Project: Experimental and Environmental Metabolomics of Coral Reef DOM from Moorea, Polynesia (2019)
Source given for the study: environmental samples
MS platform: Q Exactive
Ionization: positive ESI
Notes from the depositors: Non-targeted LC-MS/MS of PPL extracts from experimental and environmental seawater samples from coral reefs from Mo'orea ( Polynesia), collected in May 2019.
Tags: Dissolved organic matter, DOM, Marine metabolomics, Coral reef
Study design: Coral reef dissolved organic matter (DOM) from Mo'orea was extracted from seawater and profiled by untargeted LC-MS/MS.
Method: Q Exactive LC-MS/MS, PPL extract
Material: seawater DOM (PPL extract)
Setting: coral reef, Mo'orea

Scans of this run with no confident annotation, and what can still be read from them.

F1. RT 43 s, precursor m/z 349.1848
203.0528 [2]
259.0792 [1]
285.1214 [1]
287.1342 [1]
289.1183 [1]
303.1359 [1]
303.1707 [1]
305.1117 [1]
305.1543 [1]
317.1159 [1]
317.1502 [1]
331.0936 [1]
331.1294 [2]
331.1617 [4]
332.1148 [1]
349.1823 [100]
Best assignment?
Tentative composition C14H30NaO8+. This ion alone may not settle the call.

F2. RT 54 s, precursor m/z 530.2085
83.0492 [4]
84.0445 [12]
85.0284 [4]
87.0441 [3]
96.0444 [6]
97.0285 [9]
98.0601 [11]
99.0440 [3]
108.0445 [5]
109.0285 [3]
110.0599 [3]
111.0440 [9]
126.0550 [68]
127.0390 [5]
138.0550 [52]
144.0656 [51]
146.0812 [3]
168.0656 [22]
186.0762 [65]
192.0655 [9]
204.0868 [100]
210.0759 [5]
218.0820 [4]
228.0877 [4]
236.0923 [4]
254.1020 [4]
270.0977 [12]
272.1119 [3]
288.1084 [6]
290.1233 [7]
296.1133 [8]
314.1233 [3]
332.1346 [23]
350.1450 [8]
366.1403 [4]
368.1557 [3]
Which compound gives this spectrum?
Likely formula C20H35NO15 ([M+H]+, ion C20H36NO15+). Confidence 0.93.
Annotated peaks: 366.1403 C14H24NO10+; 350.1450 C14H24NO9+; 332.1346 C14H22NO8+; 290.1233 C12H20NO7+; 288.1084 C12H18NO7+; 270.0977 C12H16NO6+; 254.1020 C12H16NO5+; 236.0923 C12H14NO4+; 210.0759 C10H12NO4+; 204.0868 C8H14NO5+; 192.0655 C10H10NO3+; 186.0762 C8H12NO4+; 168.0656 C8H10NO3+; 144.0656 C6H10NO3+; 138.0550 C7H8NO2+; 127.0390 C6H7O3+; 126.0550 C6H8NO2+; 111.0440 C6H7O2+; 108.0445 C6H6NO+; 98.0601 C5H8NO+; 97.0285 C5H5O2+; 96.0444 C5H6NO+; 84.0445 C4H6NO+; 83.0492 C5H7O+
Chance of each structure for C20H35NO15 [M+H]+: Glycan A-Trisaccharide, CC(=O)NC1C(OC2C(O)C(CO)OC(O)C2OC2OC(C)C(O)C(O)C2O)OC(CO)C(O)C1O: 0.21; globo-H, CC(=O)NC1C(O)OC(CO)C(O)C1OC1OC(CO)C(O)C(O)C1OC1OC(C)C(O)C(O)C1O: 0.10; Glycan Le-X Trisaccharide, CC(=O)NC1C(O)OC(CO)C(OC2OC(CO)C(O)C(O)C2O)C1OC1OC(C)C(O)C(O)C1O: 0.05; Glycan Le-A Trisaccharide, CC(=O)NC1C(O)OC(CO)C(OC2OC(C)C(O)C(O)C2O)C1OC1OC(CO)C(O)C(O)C1O: 0.04; none of these: 0.60

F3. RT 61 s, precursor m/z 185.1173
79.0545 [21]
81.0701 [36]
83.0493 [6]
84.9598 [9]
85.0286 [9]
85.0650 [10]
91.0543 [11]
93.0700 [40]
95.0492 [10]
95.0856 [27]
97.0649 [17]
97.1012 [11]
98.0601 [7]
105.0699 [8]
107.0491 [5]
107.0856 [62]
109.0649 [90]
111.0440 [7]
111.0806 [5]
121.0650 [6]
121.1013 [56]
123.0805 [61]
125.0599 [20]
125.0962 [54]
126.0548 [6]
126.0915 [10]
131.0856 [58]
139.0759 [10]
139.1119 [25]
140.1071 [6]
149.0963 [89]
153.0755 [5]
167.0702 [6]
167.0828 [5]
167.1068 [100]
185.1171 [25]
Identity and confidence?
Likely formula C10H16O3 ([M+H]+, ion C10H17O3+). Confidence 0.88.
Annotated peaks: 185.1171 C10H17O3+ (precursor); 167.1068 C10H15O2+ (loss of H2O); 149.0963 C10H13O+ (loss of 2 H2O); 139.1119 C9H15O+ (loss of CH2O2); 139.0759 C8H11O2+ (loss of C2H6O); 131.0856 C10H11+ (loss of 3 H2O); 125.0962 C8H13O+ (loss of C2H4O2); 125.0599 C7H9O2+ (loss of C3H8O); 123.0805 C8H11O+ (loss of C2H6O2); 121.1013 C9H13+ (loss of CH2O2 + H2O); 121.0650 C8H9O+ (loss of C2H8O2); 111.0806 C7H11O+ (loss of C3H6O2); 111.0440 C6H7O2+ (loss of C4H10O); 109.0649 C7H9O+ (loss of C3H8O2); 107.0856 C8H11+ (loss of C2H6O3); 107.0491 C7H7O+ (loss of C3H10O2); 105.0699 C8H9+ (loss of C2H8O3); 97.1012 C7H13+ (loss of C3H4O3); 97.0649 C6H9O+ (loss of C4H8O2); 95.0856 C7H11+ (loss of C3H6O3); 95.0492 C6H7O+ (loss of C4H10O2); 93.0700 C7H9+ (loss of C3H8O3); 91.0543 C7H7+ (loss of C3H10O3); 85.0650 C5H9O+; 85.0286 C4H5O2+; 83.0493 C5H7O+; 81.0701 C6H9+; 79.0545 C6H7+
Chance of each structure for C10H16O3 [M+H]+: 3-isopropenyl-6-oxoheptanoic acid, C=C(C)C(CCC(C)=O)CC(=O)O: 0.14; none of these: 0.86

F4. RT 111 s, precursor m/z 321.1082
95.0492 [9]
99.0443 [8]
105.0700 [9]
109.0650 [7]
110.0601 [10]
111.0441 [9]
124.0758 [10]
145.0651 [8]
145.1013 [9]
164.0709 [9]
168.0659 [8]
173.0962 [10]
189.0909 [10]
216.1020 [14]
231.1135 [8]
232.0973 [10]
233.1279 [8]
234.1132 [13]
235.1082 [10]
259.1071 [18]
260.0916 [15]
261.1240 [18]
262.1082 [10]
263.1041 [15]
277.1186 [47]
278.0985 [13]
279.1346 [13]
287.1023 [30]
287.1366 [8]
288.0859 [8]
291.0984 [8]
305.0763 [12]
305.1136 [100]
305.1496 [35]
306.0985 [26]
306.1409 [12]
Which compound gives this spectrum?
Tentative composition C15H17N2O6+. Possibly formed in the source.

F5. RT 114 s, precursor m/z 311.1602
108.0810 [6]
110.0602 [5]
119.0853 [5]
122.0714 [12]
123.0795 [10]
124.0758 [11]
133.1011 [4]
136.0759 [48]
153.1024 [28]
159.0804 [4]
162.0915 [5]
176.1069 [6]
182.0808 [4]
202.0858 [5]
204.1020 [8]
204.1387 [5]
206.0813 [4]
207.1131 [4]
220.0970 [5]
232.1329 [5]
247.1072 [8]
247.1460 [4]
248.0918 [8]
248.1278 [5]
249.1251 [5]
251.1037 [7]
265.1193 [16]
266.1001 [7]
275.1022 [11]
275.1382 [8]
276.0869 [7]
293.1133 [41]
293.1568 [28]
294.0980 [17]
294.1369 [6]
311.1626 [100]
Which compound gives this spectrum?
Losses from the precursor: 2 H2O to 275.1382, C2H6O to 265.1193, C3H9NO2 to 220.0970, C8H13NO5 to 108.0810. Fragments with one fitting formula: 153.1024 C8H13N2O+, 136.0759 C8H10NO+, 133.1011 C10H13+, 124.0758 C7H10NO+, 122.0714 C6H8N3+, 119.0853 C9H11+, 110.0602 C6H8NO+, 108.0810 C7H10N+.

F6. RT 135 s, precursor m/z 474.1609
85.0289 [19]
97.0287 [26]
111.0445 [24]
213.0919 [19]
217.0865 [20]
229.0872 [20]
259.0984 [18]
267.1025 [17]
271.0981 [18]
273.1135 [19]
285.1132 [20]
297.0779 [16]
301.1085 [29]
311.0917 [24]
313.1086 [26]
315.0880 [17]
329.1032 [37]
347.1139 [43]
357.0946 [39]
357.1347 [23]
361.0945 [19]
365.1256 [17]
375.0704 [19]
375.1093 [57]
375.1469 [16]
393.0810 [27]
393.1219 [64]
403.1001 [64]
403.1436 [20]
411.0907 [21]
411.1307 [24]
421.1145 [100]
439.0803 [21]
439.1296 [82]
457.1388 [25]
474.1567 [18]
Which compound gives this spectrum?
Likely formula C20H24O12 ([M+NH4]+, ion C20H28NO12+).

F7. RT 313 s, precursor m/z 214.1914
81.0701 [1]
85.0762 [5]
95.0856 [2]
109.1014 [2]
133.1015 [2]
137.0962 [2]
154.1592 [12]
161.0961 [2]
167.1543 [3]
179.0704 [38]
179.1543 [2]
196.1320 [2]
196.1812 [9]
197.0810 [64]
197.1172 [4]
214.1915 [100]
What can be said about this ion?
Composition C11H24N3O+; not identified further. This scan alone may not settle the call.

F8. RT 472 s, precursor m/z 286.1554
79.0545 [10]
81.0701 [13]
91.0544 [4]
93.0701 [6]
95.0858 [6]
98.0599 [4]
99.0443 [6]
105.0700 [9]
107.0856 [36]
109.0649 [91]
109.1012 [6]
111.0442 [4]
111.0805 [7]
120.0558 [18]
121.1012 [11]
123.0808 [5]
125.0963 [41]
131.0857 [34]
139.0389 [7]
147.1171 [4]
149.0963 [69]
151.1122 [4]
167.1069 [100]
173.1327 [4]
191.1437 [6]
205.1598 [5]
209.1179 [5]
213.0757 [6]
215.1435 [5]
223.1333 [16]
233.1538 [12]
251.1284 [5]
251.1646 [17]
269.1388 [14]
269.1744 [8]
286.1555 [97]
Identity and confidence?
Fragments with one fitting formula: 167.1069 C10H15O2+, 149.0963 C10H13O+, 131.0857 C10H11+, 125.0963 C8H13O+, 121.1012 C9H13+, 120.0558 C6H6N3+, 111.0805 C7H11O+, 109.1012 C8H13+, 109.0649 C7H9O+, 107.0856 C8H11+, 105.0700 C8H9+, 99.0443 C5H7O2+, 95.0858 C7H11+, 93.0701 C7H9+, 81.0701 C6H9+, 79.0545 C6H7+. Candidate ion formulas, none certain: C16H20N3O2+, score 0.45.

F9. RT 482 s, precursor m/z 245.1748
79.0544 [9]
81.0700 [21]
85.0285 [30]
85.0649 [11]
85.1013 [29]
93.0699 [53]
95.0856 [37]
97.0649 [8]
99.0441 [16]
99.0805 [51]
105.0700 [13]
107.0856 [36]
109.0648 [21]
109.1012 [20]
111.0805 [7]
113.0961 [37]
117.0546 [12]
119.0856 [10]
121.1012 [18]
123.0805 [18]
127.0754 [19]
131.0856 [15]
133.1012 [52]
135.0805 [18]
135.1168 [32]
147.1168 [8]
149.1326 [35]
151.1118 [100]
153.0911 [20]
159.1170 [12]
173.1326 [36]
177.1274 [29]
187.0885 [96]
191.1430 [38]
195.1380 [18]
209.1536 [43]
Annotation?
Likely formula C13H24O4 ([M+H]+, ion C13H25O4+). Confidence 0.89.
Annotated peaks: 209.1536 C13H21O2+ (loss of 2 H2O); 195.1380 C12H19O2+ (loss of CH6O2); 191.1430 C13H19O+ (loss of 3 H2O); 177.1274 C12H17O+ (loss of CH8O3); 173.1326 C13H17+ (loss of H8O4); 159.1170 C12H15+ (loss of CH10O4); 151.1118 C10H15O+ (loss of C3H10O3); 149.1326 C11H17+ (loss of C2H8O4); 147.1168 C11H15+ (loss of C2H10O4); 135.1168 C10H15+; 133.1012 C10H13+; 131.0856 C10H11+; 127.0754 C7H11O2+; 123.0805 C8H11O+; 121.1012 C9H13+; 119.0856 C9H11+; 117.0546 C5H9O3+; 113.0961 C7H13O+; 111.0805 C7H11O+; 109.1012 C8H13+; 109.0648 C7H9O+; 107.0856 C8H11+; 105.0700 C8H9+; 99.0805 C6H11O+; 99.0441 C5H7O2+; 97.0649 C6H9O+; 95.0856 C7H11+; 93.0699 C7H9+; 85.1013 C6H13+; 85.0649 C5H9O+; 85.0285 C4H5O2+; 81.0700 C6H9+; 79.0544 C6H7+

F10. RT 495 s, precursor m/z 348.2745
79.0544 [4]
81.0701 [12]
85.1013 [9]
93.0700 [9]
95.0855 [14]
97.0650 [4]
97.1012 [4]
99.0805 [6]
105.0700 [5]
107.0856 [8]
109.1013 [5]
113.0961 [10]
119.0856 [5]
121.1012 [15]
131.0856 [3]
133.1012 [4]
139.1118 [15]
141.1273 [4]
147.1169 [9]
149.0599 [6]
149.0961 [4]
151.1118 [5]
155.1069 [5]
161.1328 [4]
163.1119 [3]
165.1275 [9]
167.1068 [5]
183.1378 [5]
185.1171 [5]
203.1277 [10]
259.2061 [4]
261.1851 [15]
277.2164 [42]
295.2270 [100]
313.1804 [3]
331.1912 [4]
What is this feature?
Tentatively the lipid FA 18:1;O3 (C18H34O5, [M+NH4]+). Confidence 0.57.
Annotated peaks: 295.2270 C18H31O3+ (loss of 2 H2O + NH3); 277.2164 C18H29O2+ (loss of H9NO3); 259.2061 C18H27O+ (loss of H11NO4); 203.1277 C10H19O4+; 185.1171 C10H17O3+; 183.1378 C11H19O2+; 167.1068 C10H15O2+; 165.1275 C11H17O+; 155.1069 C9H15O2+; 151.1118 C10H15O+; 149.0961 C10H13O+; 149.0599 C9H9O2+; 147.1169 C11H15+; 139.1118 C9H15O+; 133.1012 C10H13+; 121.1012 C9H13+; 119.0856 C9H11+; 113.0961 C7H13O+; 109.1013 C8H13+; 107.0856 C8H11+; 105.0700 C8H9+; 99.0805 C6H11O+; 95.0855 C7H11+; 93.0700 C7H9+; 85.1013 C6H13+; 81.0701 C6H9+; 79.0544 C6H7+

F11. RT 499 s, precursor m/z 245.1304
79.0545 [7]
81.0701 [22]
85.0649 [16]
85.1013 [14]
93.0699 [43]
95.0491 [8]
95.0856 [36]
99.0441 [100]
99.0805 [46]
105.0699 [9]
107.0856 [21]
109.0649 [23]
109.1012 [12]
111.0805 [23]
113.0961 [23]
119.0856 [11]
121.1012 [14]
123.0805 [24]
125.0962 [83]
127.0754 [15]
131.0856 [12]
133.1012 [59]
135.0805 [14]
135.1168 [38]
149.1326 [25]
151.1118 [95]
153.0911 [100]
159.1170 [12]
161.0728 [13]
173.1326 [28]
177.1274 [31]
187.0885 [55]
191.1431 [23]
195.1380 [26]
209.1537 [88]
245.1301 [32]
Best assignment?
Tentative composition C14H22KO+. This ion alone may not settle the call. Confidence 0.80.
Annotated peaks: 245.1301 C14H22KO+ (precursor); 191.1431 C13H19O+ (loss of CH3K); 187.0885 C11H16K+ (loss of C3H6O); 177.1274 C12H17O+ (loss of C2H5K); 173.1326 C13H17+ (loss of CH5KO); 161.0728 C9H14K+ (loss of C5H8O); 159.1170 C12H15+ (loss of C2H7KO); 151.1118 C10H15O+ (loss of C4H7K); 149.1326 C11H17+ (loss of C3H5KO); 135.1168 C10H15+; 135.0805 C9H11O+; 133.1012 C10H13+; 131.0856 C10H11+; 125.0962 C8H13O+; 123.0805 C8H11O+; 121.1012 C9H13+; 119.0856 C9H11+; 113.0961 C7H13O+; 111.0805 C7H11O+; 109.1012 C8H13+; 109.0649 C7H9O+; 107.0856 C8H11+; 105.0699 C8H9+; 99.0805 C6H11O+; 95.0856 C7H11+; 95.0491 C6H7O+; 93.0699 C7H9+; 85.1013 C6H13+; 85.0649 C5H9O+; 81.0701 C6H9+; 79.0545 C6H7+

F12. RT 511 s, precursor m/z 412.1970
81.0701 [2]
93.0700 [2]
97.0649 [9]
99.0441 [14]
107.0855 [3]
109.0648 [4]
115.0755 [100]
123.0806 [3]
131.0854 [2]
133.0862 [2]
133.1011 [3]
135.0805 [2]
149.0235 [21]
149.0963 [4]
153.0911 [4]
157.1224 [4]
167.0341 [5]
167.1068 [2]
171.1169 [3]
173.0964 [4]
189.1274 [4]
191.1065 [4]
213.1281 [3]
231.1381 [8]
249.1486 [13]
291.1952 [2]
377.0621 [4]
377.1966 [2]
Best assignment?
Likely formula C20H26O8 ([M+NH4]+, ion C20H30NO8+). Confidence 0.85.
Annotated peaks: 249.1486 C15H21O3+; 231.1381 C15H19O2+; 173.0964 C12H13O+; 167.0341 C8H7O4+; 157.1224 C9H17O2+; 149.0235 C8H5O3+; 115.0755 C6H11O2+; 109.0648 C7H9O+; 99.0441 C5H7O2+; 97.0649 C6H9O+

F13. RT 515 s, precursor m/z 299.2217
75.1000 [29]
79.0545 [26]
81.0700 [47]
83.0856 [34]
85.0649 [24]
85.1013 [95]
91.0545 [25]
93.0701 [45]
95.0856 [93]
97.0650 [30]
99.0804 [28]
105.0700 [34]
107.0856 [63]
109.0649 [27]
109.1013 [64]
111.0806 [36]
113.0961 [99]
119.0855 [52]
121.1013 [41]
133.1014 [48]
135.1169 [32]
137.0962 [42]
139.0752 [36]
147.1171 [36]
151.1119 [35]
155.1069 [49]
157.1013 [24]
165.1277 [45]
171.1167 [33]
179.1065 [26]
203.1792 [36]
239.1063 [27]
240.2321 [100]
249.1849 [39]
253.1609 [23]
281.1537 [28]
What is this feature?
Likely formula C17H30O4 ([M+H]+, ion C17H31O4+). Confidence 0.92.
Annotated peaks: 249.1849 C16H25O2+ (loss of CH6O2); 203.1792 C15H23+ (loss of C2H8O4); 165.1277 C11H17O+; 157.1013 C12H13+; 155.1069 C9H15O2+; 151.1119 C10H15O+; 147.1171 C11H15+; 139.0752 C8H11O2+; 137.0962 C9H13O+; 135.1169 C10H15+; 133.1014 C10H13+; 121.1013 C9H13+; 119.0855 C9H11+; 113.0961 C7H13O+; 111.0806 C7H11O+; 109.1013 C8H13+; 109.0649 C7H9O+; 107.0856 C8H11+; 105.0700 C8H9+; 99.0804 C6H11O+; 97.0650 C6H9O+; 95.0856 C7H11+; 93.0701 C7H9+; 91.0545 C7H7+; 85.1013 C6H13+; 85.0649 C5H9O+; 83.0856 C6H11+; 81.0700 C6H9+; 79.0545 C6H7+

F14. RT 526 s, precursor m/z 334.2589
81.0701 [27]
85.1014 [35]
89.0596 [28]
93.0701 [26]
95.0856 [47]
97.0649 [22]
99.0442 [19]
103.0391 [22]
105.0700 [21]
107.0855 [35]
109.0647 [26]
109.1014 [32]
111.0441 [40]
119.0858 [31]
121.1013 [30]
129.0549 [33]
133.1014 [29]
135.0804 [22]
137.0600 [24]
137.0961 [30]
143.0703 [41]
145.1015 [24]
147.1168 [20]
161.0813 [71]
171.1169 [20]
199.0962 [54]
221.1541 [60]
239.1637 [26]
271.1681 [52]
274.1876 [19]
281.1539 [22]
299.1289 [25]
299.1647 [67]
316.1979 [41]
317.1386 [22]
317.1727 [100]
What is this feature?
Tentative composition C17H36NO5+. This ion alone may not settle the call. Confidence 0.87.
Annotated peaks: 239.1637 C14H23O3+ (loss of C3H13NO2); 221.1541 C14H21O2+; 171.1169 C13H15+; 161.0813 C7H13O4+; 147.1168 C11H15+; 145.1015 C11H13+; 143.0703 C7H11O3+; 137.0961 C9H13O+; 137.0600 C8H9O2+; 135.0804 C9H11O+; 133.1014 C10H13+; 129.0549 C6H9O3+; 121.1013 C9H13+; 119.0858 C9H11+; 111.0441 C6H7O2+; 109.1014 C8H13+; 109.0647 C7H9O+; 107.0855 C8H11+; 105.0700 C8H9+; 103.0391 C4H7O3+; 99.0442 C5H7O2+; 97.0649 C6H9O+; 95.0856 C7H11+; 93.0701 C7H9+; 85.1014 C6H13+; 81.0701 C6H9+

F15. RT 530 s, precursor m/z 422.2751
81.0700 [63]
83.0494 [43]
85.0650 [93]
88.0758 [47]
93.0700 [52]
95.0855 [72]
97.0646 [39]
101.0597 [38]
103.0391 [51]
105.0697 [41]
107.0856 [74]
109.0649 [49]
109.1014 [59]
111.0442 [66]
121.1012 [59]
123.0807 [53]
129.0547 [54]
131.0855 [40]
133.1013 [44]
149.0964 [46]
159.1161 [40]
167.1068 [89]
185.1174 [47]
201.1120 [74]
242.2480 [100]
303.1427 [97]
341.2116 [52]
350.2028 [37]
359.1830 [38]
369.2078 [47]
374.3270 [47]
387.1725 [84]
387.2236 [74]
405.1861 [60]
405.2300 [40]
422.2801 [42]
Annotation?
Composition C20H40NO8+; not identified further. This scan alone may not settle the call. Confidence 0.91.
Annotated peaks: 422.2801 C20H40NO8+ (precursor); 242.2480 C15H32NO+; 201.1120 C10H17O4+; 185.1174 C10H17O3+; 167.1068 C10H15O2+; 159.1161 C12H15+; 149.0964 C10H13O+; 133.1013 C10H13+; 131.0855 C10H11+; 129.0547 C6H9O3+; 123.0807 C8H11O+; 121.1012 C9H13+; 111.0442 C6H7O2+; 109.1014 C8H13+; 109.0649 C7H9O+; 107.0856 C8H11+; 105.0697 C8H9+; 103.0391 C4H7O3+; 101.0597 C5H9O2+; 97.0646 C6H9O+; 95.0855 C7H11+; 93.0700 C7H9+; 85.0650 C5H9O+; 83.0494 C5H7O+; 81.0700 C6H9+

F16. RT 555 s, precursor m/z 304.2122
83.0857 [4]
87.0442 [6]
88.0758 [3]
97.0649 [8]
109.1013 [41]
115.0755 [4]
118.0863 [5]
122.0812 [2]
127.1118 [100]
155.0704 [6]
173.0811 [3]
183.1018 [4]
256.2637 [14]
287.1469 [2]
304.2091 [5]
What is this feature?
Likely formula C15H26O5 ([M+NH4]+, ion C15H30NO5+). Confidence 0.70.
Annotated peaks: 304.2091 C15H30NO5+ (precursor); 155.0704 C8H11O3+; 127.1118 C8H15O+; 115.0755 C6H11O2+; 109.1013 C8H13+; 97.0649 C6H9O+; 87.0442 C4H7O2+
